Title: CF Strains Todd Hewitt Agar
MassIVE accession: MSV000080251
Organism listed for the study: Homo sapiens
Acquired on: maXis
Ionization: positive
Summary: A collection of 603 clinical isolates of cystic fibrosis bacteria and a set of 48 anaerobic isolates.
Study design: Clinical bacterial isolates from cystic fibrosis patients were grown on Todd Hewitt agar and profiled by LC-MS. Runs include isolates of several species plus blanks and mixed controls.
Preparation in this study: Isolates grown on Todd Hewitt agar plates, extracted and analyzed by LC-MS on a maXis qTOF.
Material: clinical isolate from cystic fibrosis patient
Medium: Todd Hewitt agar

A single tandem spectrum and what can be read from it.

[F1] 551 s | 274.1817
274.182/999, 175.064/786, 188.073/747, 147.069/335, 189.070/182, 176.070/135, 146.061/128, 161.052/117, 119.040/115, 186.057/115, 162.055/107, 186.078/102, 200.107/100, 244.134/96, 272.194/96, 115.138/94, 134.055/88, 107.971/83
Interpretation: Likely formula C17H23NO2 ([M+H]+, ion C17H24NO2+).
